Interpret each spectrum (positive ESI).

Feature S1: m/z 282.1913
mz=87.044 int=4 "C4H7O2+"
mz=89.024 int=6 "C3H5O3+"
mz=101.060 int=7 "C5H9O2+"
mz=103.039 int=5 "C4H7O3+"
mz=103.076 int=39 "C5H11O2+"
mz=117.055 int=53 "C5H9O3+"
mz=121.065 int=5 "C8H9O+"
mz=204.103 int=4
mz=222.076 int=5
mz=236.092 int=7
mz=236.128 int=7
mz=237.134 int=13 "C10H21O6+ (loss of C2H7N)"
mz=246.115 int=5
mz=255.144 int=4
mz=264.089 int=6
mz=264.122 int=12
mz=264.160 int=6
mz=282.192 int=100 "precursor"
Interpretation: C12H28NO6+; most likely C12H24O6 as [M+NH4]+. No structure assigned. Observed at 231 s.
Structure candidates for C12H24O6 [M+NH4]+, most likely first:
0.48 ethyl 3-[2-[2-(2-methoxyethoxy)ethoxy]ethoxy]propanoate, CCOC(=O)CCOCCOCCOCCOC
0.52 none of these

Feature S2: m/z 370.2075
mz=87.044 int=3
mz=103.039 int=21 "C4H7O3+"
mz=103.075 int=8 "C5H11O2+"
mz=112.051 int=3
mz=117.055 int=100 "C5H9O3+"
mz=147.065 int=2
mz=161.081 int=8 "C7H13O4+"
mz=182.081 int=2
mz=191.092 int=2
mz=205.107 int=3
mz=221.102 int=2
mz=227.103 int=6
mz=265.129 int=3
mz=267.144 int=8 "C11H23O7+"
mz=279.145 int=3
mz=325.150 int=9 "C13H25O9+ (loss of C2H7N)"
mz=353.123 int=2
mz=370.208 int=32 "precursor"
Interpretation: C15H32NO9+; most likely C15H28O9 as [M+NH4]+. No structure assigned. Observed at 231 s.
Structure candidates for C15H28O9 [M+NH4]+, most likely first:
0.21 COC(=O)CCOCCOCCOCCOCCOCC(=O)OC
0.13 COC(=O)CCOCCOCCOCCOCCOCCC(=O)O
0.66 none of these

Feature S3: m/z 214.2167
mz=81.070 int=41 "C6H9+"
mz=83.086 int=11 "C6H11+"
mz=85.101 int=2
mz=95.086 int=50 "C7H11+"
mz=97.101 int=15 "C7H13+"
mz=99.081 int=2
mz=109.101 int=61 "C8H13+"
mz=123.117 int=100
mz=124.076 int=7
mz=137.133 int=17 "C10H17+ (loss of C3H11NO)"
mz=138.092 int=5
mz=141.128 int=6 "C9H17O+ (loss of C4H11N)"
mz=150.128 int=3
mz=178.123 int=4
mz=179.180 int=47 "C13H23+ (loss of H2O + NH3)"
mz=196.133 int=3
mz=196.206 int=44 "C13H26N+ (loss of H2O)"
mz=214.217 int=88 "precursor"
Interpretation: C13H28NO+; most likely C13H27NO as [M+H]+. No structure assigned. Observed at 232 s.

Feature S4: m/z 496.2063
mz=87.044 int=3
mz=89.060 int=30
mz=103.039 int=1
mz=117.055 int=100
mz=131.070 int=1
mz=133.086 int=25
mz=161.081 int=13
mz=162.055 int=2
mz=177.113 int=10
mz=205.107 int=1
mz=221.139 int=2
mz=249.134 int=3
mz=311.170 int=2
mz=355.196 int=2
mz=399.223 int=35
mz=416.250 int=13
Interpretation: Neutral losses: SO3 to 416.250. By mass alone: 161.081 C7H13O4+, 117.055 C5H9O3+, 89.060 C4H9O2+. Candidate ion formulas, none certain: C17H38NO13S+ (score 0.10, explains 98%). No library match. Observed at 233 s.

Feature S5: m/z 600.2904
mz=87.044 int=9 "C4H7O2+"
mz=89.060 int=100 "C4H9O2+"
mz=117.091 int=1
mz=131.070 int=4
mz=133.086 int=72
mz=175.097 int=2
mz=177.112 int=22 "C8H17O4+"
mz=221.139 int=5 "C10H21O5+"
mz=239.150 int=1
mz=265.164 int=2
mz=283.175 int=3
mz=309.191 int=2
mz=327.202 int=2
mz=415.255 int=2
mz=459.280 int=2
mz=503.307 int=43 "C22H47O12+ (loss of H3NO3S)"
mz=520.333 int=13
Interpretation: [M+NH4]+ of C22H46O15S; best candidate, uncertain: O=S(=O)(O)OCCOCCOCCOCCOCCOCCOCCOCCOCCOCCOCCO. Observed at 234 s.
Structure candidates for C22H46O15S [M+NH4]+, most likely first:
0.67 O=S(=O)(O)OCCOCCOCCOCCOCCOCCOCCOCCOCCOCCOCCO
0.33 none of these

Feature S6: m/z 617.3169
mz=87.044 int=9 "C4H7O2+"
mz=89.060 int=100 "C4H9O2+"
mz=107.070 int=2
mz=131.070 int=4
mz=133.086 int=75
mz=175.097 int=3
mz=177.112 int=23 "C8H17O4+"
mz=221.139 int=4
mz=239.149 int=2
mz=283.176 int=3
mz=309.191 int=2
mz=327.203 int=2
mz=353.217 int=1
mz=371.228 int=1
mz=415.255 int=2
mz=459.281 int=3
mz=503.307 int=71
mz=520.333 int=58
Interpretation: Best ion formula, uncertain: C22H53N2O15S+. Another ion of the same compound would help confirm this. Observed at 235 s.

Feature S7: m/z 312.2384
mz=87.044 int=100 "C4H7O2+"
mz=89.060 int=64 "C4H9O2+"
mz=99.044 int=18 "C5H7O2+"
mz=101.060 int=10 "C5H9O2+"
mz=103.039 int=14 "C4H7O3+"
mz=103.075 int=11 "C5H11O2+"
mz=117.055 int=14 "C5H9O3+"
mz=117.091 int=42 "C6H13O2+"
mz=131.070 int=12 "C6H11O3+"
mz=133.086 int=42
mz=147.102 int=6 "C7H15O3+"
mz=161.081 int=4
mz=161.118 int=14 "C8H17O3+"
mz=175.097 int=22
mz=177.112 int=12
mz=263.149 int=5
mz=267.181 int=82 "C12H27O6+ (loss of C2H7N)"
mz=312.238 int=16 "precursor"
Interpretation: C14H34NO6+; most likely C14H30O6 as [M+NH4]+. No structure assigned. Likely class: Organooxygen compounds. Observed at 235 s.

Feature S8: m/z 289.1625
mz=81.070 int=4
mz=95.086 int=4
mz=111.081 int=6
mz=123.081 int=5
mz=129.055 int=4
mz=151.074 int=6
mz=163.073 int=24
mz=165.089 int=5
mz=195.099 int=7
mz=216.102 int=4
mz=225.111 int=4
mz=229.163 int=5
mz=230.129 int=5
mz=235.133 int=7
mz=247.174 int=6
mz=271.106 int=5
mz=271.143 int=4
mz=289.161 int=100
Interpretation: Best ion formula, uncertain: C10H21N6O4+. This scan alone may not settle the call. Observed at 237 s.

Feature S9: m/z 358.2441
mz=87.044 int=3
mz=89.060 int=77 "C4H9O2+"
mz=103.075 int=100 "C5H11O2+"
mz=107.071 int=1
mz=117.055 int=4 "C5H9O3+"
mz=117.091 int=1
mz=133.086 int=55
mz=147.102 int=41 "C7H15O3+"
mz=177.112 int=16 "C8H17O4+"
mz=191.128 int=1
mz=209.139 int=1
mz=221.138 int=2
mz=253.165 int=2
mz=297.191 int=2
mz=341.218 int=35 "C15H33O8+ (loss of NH3)"
Interpretation: Likely COCCOCCOCCOCCOCCOCCOCCO (C15H32O8, [M+NH4]+). Likely class: Organooxygen compounds. Observed at 238 s.
Structure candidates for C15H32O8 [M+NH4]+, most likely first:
0.76 COCCOCCOCCOCCOCCOCCOCCO
0.24 none of these

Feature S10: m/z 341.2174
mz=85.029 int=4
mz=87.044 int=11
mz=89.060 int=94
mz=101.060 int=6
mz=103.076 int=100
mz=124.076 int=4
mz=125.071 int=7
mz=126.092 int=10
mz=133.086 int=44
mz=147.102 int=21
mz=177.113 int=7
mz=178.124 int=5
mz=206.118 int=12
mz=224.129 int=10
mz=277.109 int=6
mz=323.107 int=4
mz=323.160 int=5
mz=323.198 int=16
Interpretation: Candidate ion formulas, none certain: C15H33O8+ (score 0.50, explains 57%). Top candidate: [M+H]+ of C15H32O8. Assuming C15H33O8+: fragments: 177.113 C8H17O4+, 147.102 C7H15O3+, 103.076 C5H11O2+, 101.060 C5H9O2+, 89.060 C4H9O2+, 87.044 C4H7O2+, 85.029 C4H5O2+. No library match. Observed at 238 s.

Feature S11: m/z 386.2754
mz=87.044 int=20 "C4H7O2+"
mz=89.060 int=56 "C4H9O2+"
mz=99.044 int=5 "C5H7O2+"
mz=103.039 int=100 "C4H7O3+"
mz=103.076 int=16 "C5H11O2+"
mz=117.055 int=5 "C5H9O3+"
mz=131.071 int=9 "C6H11O3+"
mz=133.086 int=41
mz=147.065 int=11 "C6H11O4+"
mz=147.102 int=7 "C7H15O3+"
mz=163.097 int=3
mz=177.113 int=11 "C8H17O4+"
mz=191.092 int=5 "C8H15O5+"
mz=235.118 int=4
mz=283.176 int=35 "C12H27O7+"
mz=341.218 int=9 "C15H33O8+ (loss of C2H7N)"
mz=351.108 int=3
mz=386.279 int=3 "precursor"
Interpretation: Best ion formula, uncertain: C17H40NO8+. Observed at 239 s.
Structure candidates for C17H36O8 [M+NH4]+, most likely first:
0.09 CC(C)OCCOCCOCCOCCOCCOCCOCCO
0.03 CCCOCCOCCOCCOCCOCCOCCOCCO
0.88 none of these

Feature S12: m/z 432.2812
mz=84.081 int=2
mz=87.044 int=22 "C4H7O2+"
mz=89.060 int=100 "C4H9O2+"
mz=107.071 int=3
mz=117.055 int=21 "C5H9O3+"
mz=131.071 int=5 "C6H11O3+"
mz=133.086 int=70
mz=161.082 int=2
mz=175.097 int=2
mz=177.113 int=19 "C8H17O4+"
mz=182.129 int=2
mz=203.107 int=2
mz=221.139 int=3
mz=239.150 int=1
mz=283.176 int=2
mz=327.203 int=2
mz=371.229 int=3
mz=415.255 int=19 "C18H39O10+ (loss of NH3)"
Interpretation: Likely Nonaethylene glycol, OCCOCCOCCOCCOCCOCCOCCOCCOCCO (C18H38O10, [M+NH4]+). Likely class: Organooxygen compounds. Observed at 240 s.
Structure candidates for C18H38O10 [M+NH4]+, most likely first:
0.72 Nonaethylene glycol, OCCOCCOCCOCCOCCOCCOCCOCCOCCO
0.28 none of these

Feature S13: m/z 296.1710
mz=85.065 int=51 "C5H9O+"
mz=89.060 int=23 "C4H9O2+"
mz=99.044 int=22 "C5H7O2+"
mz=107.049 int=17 "C7H7O+"
mz=115.076 int=30 "C6H11O2+"
mz=117.055 int=100 "C5H9O3+"
mz=121.084 int=26
mz=129.091 int=27 "C7H13O2+"
mz=181.106 int=21
mz=190.050 int=21
mz=218.081 int=20
mz=232.097 int=23
mz=250.109 int=29
mz=264.123 int=18
mz=278.104 int=45
mz=278.140 int=49
mz=278.176 int=34
mz=279.181 int=21
Interpretation: C12H26NO7+; most likely C12H22O7 as [M+NH4]+. No structure assigned. Observed at 241 s.

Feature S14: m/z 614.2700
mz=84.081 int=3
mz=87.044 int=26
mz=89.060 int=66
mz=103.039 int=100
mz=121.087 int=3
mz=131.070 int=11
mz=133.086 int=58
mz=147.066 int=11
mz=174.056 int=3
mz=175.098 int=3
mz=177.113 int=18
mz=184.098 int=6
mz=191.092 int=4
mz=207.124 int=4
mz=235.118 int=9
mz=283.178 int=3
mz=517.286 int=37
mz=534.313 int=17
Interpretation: Neutral losses: SO3 to 534.313. By mass alone: 147.066 C6H11O4+, 131.070 C6H11O3+, 103.039 C4H7O3+, 89.060 C4H9O2+, 87.044 C4H7O2+. No formula scored well. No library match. Observed at 241 s.

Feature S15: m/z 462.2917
mz=87.044 int=20 "C4H7O2+"
mz=89.060 int=12 "C4H9O2+"
mz=103.039 int=100 "C4H7O3+"
mz=103.076 int=10 "C5H11O2+"
mz=104.042 int=23
mz=105.043 int=21
mz=131.071 int=7 "C6H11O3+"
mz=133.086 int=9
mz=147.065 int=10 "C6H11O4+"
mz=147.102 int=3
mz=148.069 int=3
mz=149.070 int=3
mz=191.092 int=3
mz=212.201 int=4 "C13H26NO+"
mz=235.118 int=3
mz=237.123 int=3
mz=399.213 int=4
mz=445.218 int=3
Interpretation: C19H44NO11+; most likely C19H40O11 as [M+NH4]+. No structure assigned. Observed at 241 s.

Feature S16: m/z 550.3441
mz=87.044 int=12 "C4H7O2+"
mz=89.060 int=100 "C4H9O2+"
mz=99.044 int=2
mz=101.060 int=14 "C5H9O2+"
mz=107.070 int=2
mz=131.071 int=3
mz=133.086 int=86
mz=145.086 int=14 "C7H13O3+"
mz=171.102 int=2
mz=177.112 int=21 "C8H17O4+"
mz=189.112 int=7 "C9H17O4+"
mz=195.123 int=5 "C8H19O5+"
mz=215.128 int=3
mz=221.139 int=2
mz=239.149 int=4
mz=251.149 int=2
mz=283.176 int=2
mz=533.318 int=13 "C23H49O13+ (loss of NH3)"
Interpretation: Tentatively OCCOCCOCCOCC(COCCOCCO)(COCCOCCO)COCCOCCO or a related isomer (C23H48O13, [M+NH4]+). Observed at 241 s.

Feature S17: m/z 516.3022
mz=83.049 int=11 "C5H7O+"
mz=87.044 int=46 "C4H7O2+"
mz=89.060 int=100 "C4H9O2+"
mz=99.044 int=44 "C5H7O2+"
mz=111.044 int=29 "C6H7O2+"
mz=125.060 int=13 "C7H9O2+"
mz=131.070 int=9 "C6H11O3+"
mz=133.086 int=65
mz=151.097 int=8 "C6H15O4+"
mz=155.071 int=29 "C8H11O3+"
mz=173.081 int=11 "C8H13O4+"
mz=175.097 int=6 "C8H15O4+"
mz=177.112 int=14 "C8H17O4+"
mz=195.123 int=9 "C8H19O5+"
mz=199.097 int=7 "C10H15O4+"
mz=287.149 int=7
mz=305.160 int=10
mz=499.276 int=51 "C22H43O12+ (loss of NH3)"
Interpretation: Best ion formula, uncertain: C22H46NO12+. Observed at 242 s.
Structure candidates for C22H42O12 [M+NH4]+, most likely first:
0.28 OCCOCCOCCOCCOC1COC2C(OCCOCCOCCOCCO)COC12
0.06 O=C(CCCCC(=O)OCCOCCOCCOCCO)OCCOCCOCCOCCO
0.03 OCCOCCOCCOCCOCCOC1COC2C(OCCOCCOCCO)COC12 (in silico)
0.63 none of these

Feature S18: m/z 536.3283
mz=87.044 int=100 "C4H7O2+"
mz=89.060 int=33 "C4H9O2+"
mz=95.049 int=5 "C6H7O+"
mz=97.065 int=2
mz=99.044 int=1
mz=113.060 int=22 "C6H9O2+"
mz=117.091 int=3
mz=131.071 int=14 "C6H11O3+"
mz=133.086 int=21
mz=139.076 int=2
mz=157.086 int=4 "C8H13O3+"
mz=175.097 int=5 "C8H15O4+"
mz=177.113 int=7 "C8H17O4+"
mz=201.113 int=3
mz=219.123 int=4
mz=245.140 int=1
mz=483.281 int=3
Interpretation: C22H50NO13+; most likely C22H46O13 as [M+NH4]+. No structure assigned. Likely class: Organooxygen compounds. Observed at 242 s.

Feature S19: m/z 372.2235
mz=87.044 int=3
mz=89.060 int=31 "C4H9O2+"
mz=103.039 int=7 "C4H7O3+"
mz=103.075 int=7 "C5H11O2+"
mz=117.055 int=100 "C5H9O3+"
mz=131.070 int=1
mz=133.086 int=23
mz=147.102 int=3
mz=161.081 int=10 "C7H13O4+"
mz=177.112 int=5 "C8H17O4+"
mz=249.134 int=1
mz=355.197 int=10 "C15H31O9+ (loss of NH3)"
Interpretation: Likely COC(=O)COCCOCCOCCOCCOCCOCCO (C15H30O9, [M+NH4]+). Likely class: Carboxylic acids and derivatives. Observed at 243 s.
Structure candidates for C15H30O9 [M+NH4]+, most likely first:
0.73 COC(=O)COCCOCCOCCOCCOCCOCCO
0.05 O=C(O)CCOCCOCCOCCOCCOCCOCCO
0.22 none of these

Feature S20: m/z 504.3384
mz=87.044 int=7 "C4H7O2+"
mz=89.060 int=100 "C4H9O2+"
mz=107.071 int=2
mz=117.091 int=1
mz=131.071 int=3
mz=133.086 int=85
mz=175.097 int=2
mz=177.112 int=28 "C8H17O4+"
mz=221.139 int=5 "C10H21O5+"
mz=239.149 int=2
mz=265.165 int=1
mz=283.175 int=3
mz=309.191 int=1
mz=327.202 int=2
mz=371.228 int=2
mz=415.254 int=3
mz=459.281 int=26 "C20H43O11+ (loss of C2H7N)"
mz=504.339 int=12 "precursor"
Interpretation: [M+NH4]+ of C22H46O11; best candidate, uncertain: CCOCCOCCOCCOCCOCCOCCOCCOCCOCCOCCO. Likely class: Organooxygen compounds. Observed at 243 s.
Structure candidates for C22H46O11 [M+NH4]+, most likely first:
0.64 CCOCCOCCOCCOCCOCCOCCOCCOCCOCCOCCO
0.03 OCCOCCOCCOCCOCCCCOCCOCCOCCOCCOCCO
0.33 none of these

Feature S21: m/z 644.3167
mz=87.044 int=10 "C4H7O2+"
mz=89.060 int=100 "C4H9O2+"
mz=107.071 int=1
mz=117.091 int=2
mz=131.071 int=4 "C6H11O3+"
mz=133.086 int=70
mz=175.097 int=3
mz=177.112 int=23 "C8H17O4+"
mz=221.139 int=5 "C10H21O5+"
mz=265.165 int=1
mz=283.176 int=3
mz=309.191 int=2
mz=327.202 int=2
mz=353.218 int=1
mz=459.280 int=1
mz=503.308 int=2
mz=547.333 int=34 "C24H51O13+ (loss of H3NO3S)"
mz=564.360 int=13
Interpretation: [M+NH4]+ of C24H50O16S; best candidate, uncertain: O=S(=O)(O)OCCOCCOCCOCCOCCOCCOCCOCCOCCOCCOCCOCCO. Observed at 244 s.
Structure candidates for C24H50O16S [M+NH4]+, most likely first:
0.64 O=S(=O)(O)OCCOCCOCCOCCOCCOCCOCCOCCOCCOCCOCCOCCO
0.36 none of these

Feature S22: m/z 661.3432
mz=87.044 int=11 "C4H7O2+"
mz=89.060 int=100 "C4H9O2+"
mz=107.070 int=1
mz=117.091 int=1
mz=131.070 int=4 "C6H11O3+"
mz=133.086 int=76
mz=175.097 int=3
mz=177.112 int=22 "C8H17O4+"
mz=221.139 int=4
mz=265.165 int=1
mz=283.176 int=3
mz=309.191 int=1
mz=327.202 int=2
mz=353.218 int=1
mz=459.280 int=1
mz=503.308 int=2
mz=547.333 int=53
mz=564.360 int=51
Interpretation: Best ion formula, uncertain: C24H57N2O16S+. Another ion of the same compound would help confirm this. Observed at 245 s.

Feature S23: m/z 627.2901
mz=87.044 int=11 "C4H7O2+"
mz=89.060 int=100 "C4H9O2+"
mz=107.071 int=2
mz=117.091 int=2
mz=131.071 int=4 "C6H11O3+"
mz=133.086 int=70
mz=175.097 int=2
mz=177.112 int=21 "C8H17O4+"
mz=221.139 int=3
mz=283.176 int=2
mz=327.203 int=1
mz=547.333 int=6 "C24H51O13+ (loss of SO3)"
Interpretation: [M+H]+ of C24H50O16S; best candidate, uncertain: O=S(=O)(O)OCCOCCOCCOCCOCCOCCOCCOCCOCCOCCOCCOCCO. Likely class: Organic sulfuric acids and derivatives. Observed at 245 s.
Structure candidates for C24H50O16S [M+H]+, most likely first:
0.64 O=S(=O)(O)OCCOCCOCCOCCOCCOCCOCCOCCOCCOCCOCCOCCO
0.36 none of these

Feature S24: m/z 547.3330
mz=87.044 int=13 "C4H7O2+"
mz=89.060 int=100 "C4H9O2+"
mz=103.039 int=4
mz=107.071 int=4
mz=116.071 int=8
mz=131.071 int=4
mz=133.086 int=60
mz=160.097 int=3
mz=177.113 int=13 "C8H17O4+"
mz=204.123 int=5
mz=248.149 int=5
mz=292.177 int=5
mz=336.203 int=3
mz=380.228 int=3
mz=404.100 int=4
mz=465.231 int=20
mz=467.237 int=20
mz=512.308 int=7
Interpretation: Likely dodecaethylene glycol, OCCOCCOCCOCCOCCOCCOCCOCCOCCOCCOCCOCCO (C24H50O13, [M+H]+). This scan alone may not settle the call. Observed at 246 s.
Structure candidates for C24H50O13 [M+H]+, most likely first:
0.79 dodecaethylene glycol, OCCOCCOCCOCCOCCOCCOCCOCCOCCOCCOCCOCCO
0.21 none of these

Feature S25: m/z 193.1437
mz=87.081 int=24 "C5H11O+"
mz=89.060 int=100 "C4H9O2+"
mz=91.054 int=7 "C7H7+"
mz=105.070 int=11 "C8H9+ (loss of CH12O4)"
mz=107.070 int=4 "C4H11O3+ (loss of C5H10O)"
mz=107.086 int=9 "C8H11+ (loss of CH10O4)"
mz=117.055 int=6
mz=119.086 int=6
mz=121.101 int=3
mz=131.086 int=5
mz=131.107 int=7 "C7H15O2+ (loss of C2H6O2)"
mz=133.086 int=11
mz=133.101 int=61
mz=147.117 int=29
mz=149.024 int=4
mz=151.097 int=5 "C6H15O4+ (loss of C3H6)"
mz=165.128 int=6
mz=175.112 int=11
Interpretation: Likely 2-[2-(2-Propoxyethoxy)ethoxy]ethanol, CCCOCCOCCOCCO or a close isomer (C9H20O4, [M+H]+). Likely class: Organooxygen compounds. Observed at 247 s.
Structure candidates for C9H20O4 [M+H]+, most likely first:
0.19 2-[2-(2-Propoxyethoxy)ethoxy]ethanol, CCCOCCOCCOCCO
0.81 none of these

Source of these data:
Source given for the study: environmental samples
Instrument: Q Exactive
Study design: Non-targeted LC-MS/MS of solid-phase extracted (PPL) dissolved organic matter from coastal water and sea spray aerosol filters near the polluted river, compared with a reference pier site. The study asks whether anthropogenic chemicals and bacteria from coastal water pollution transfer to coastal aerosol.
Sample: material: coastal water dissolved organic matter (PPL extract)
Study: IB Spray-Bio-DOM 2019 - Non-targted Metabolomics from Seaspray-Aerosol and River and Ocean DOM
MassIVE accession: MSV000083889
